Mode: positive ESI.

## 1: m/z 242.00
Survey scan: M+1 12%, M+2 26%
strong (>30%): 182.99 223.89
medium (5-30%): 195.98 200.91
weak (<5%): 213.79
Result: Likely inorganic or metal-containing ion. Retention 597 s. Energy setting: 35.

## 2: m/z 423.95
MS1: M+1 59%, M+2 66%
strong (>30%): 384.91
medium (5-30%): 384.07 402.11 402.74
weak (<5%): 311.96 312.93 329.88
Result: Likely inorganic or metal-containing ion. Retention 598 s. Energy setting: 35.

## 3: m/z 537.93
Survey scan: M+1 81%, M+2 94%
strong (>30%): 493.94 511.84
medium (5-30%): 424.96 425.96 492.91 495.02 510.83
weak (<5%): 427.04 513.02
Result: Likely inorganic or metal-containing ion. Retention 598 s. Energy setting: 35.

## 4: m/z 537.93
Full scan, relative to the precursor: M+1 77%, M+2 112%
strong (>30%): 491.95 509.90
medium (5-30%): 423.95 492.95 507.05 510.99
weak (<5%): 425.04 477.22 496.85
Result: Likely inorganic or metal-containing ion. Retention 603 s. Energy setting: 35.

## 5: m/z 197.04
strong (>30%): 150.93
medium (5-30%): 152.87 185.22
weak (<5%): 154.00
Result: Likely inorganic or metal-containing ion. Retention 605 s. Energy setting: 35.

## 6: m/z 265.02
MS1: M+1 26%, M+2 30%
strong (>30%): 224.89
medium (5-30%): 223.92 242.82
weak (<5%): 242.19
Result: Likely inorganic or metal-containing ion. Retention 608 s. Energy setting: 35.

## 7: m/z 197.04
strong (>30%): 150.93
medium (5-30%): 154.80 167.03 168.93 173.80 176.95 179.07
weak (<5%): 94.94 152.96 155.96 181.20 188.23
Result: Likely inorganic or metal-containing ion. Retention 608 s. Energy setting: 35.

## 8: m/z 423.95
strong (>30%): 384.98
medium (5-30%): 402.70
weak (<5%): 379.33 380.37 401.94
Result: Likely inorganic or metal-containing ion. Retention 611 s. Energy setting: 35.

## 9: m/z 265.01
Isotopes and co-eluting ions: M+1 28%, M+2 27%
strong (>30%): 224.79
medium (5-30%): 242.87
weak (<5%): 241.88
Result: Likely inorganic or metal-containing ion. Retention 614 s. Energy setting: 35.

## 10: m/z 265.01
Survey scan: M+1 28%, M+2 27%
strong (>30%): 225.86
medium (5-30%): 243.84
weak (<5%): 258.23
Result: Likely inorganic or metal-containing ion. Retention 614 s. Energy setting: 35.

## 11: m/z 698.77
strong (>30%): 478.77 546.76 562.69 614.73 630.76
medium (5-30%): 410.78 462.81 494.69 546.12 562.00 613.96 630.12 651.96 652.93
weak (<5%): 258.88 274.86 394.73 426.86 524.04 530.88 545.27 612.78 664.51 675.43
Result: Likely inorganic or metal-containing ion. Retention 640 s. Energy setting: 35.

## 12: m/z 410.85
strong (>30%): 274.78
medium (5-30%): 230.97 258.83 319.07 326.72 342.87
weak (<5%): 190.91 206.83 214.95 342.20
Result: Likely inorganic or metal-containing ion. Retention 649 s. Energy setting: 35.

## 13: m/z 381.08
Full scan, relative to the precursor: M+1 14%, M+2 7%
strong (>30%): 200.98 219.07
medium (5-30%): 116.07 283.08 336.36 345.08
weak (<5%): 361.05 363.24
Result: Likely inorganic or metal-containing ion. This scan alone may not settle the call. Retention 739 s. Energy setting: 35.

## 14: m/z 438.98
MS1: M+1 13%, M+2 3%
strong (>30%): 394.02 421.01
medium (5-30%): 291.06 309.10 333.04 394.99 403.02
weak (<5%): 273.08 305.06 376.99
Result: Likely inorganic or metal-containing ion. This scan alone may not settle the call. Retention 810 s. Energy setting: 35.

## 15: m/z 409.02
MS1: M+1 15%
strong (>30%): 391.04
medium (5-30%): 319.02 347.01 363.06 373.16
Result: Likely inorganic or metal-containing ion. This scan alone may not settle the call. Retention 819 s. Energy setting: 35.

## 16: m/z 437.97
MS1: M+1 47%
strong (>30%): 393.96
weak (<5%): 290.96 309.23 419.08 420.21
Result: Likely inorganic or metal-containing ion. Retention 827 s. Energy setting: 35.

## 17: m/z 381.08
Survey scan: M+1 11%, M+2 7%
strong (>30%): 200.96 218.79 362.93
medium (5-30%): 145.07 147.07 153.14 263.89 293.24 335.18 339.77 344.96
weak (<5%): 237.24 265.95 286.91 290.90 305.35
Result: Likely inorganic or metal-containing ion. Retention 1070 s. Energy setting: 35.

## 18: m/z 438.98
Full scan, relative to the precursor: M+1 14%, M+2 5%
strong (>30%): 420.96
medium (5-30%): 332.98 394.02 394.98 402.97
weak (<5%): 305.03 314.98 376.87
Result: Likely inorganic or metal-containing ion. Retention 1123 s. Energy setting: 35.

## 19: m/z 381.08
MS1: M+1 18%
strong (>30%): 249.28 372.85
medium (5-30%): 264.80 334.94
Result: Likely inorganic or metal-containing ion. Retention 1154 s. Energy setting: 35.

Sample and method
Listed for the study as a whole: food metagenome, blank sample
MS platform: LTQ-FT (Thermo Fisher Scientific)
Run details: food: Tofu; organism: food metagenome
Dataset: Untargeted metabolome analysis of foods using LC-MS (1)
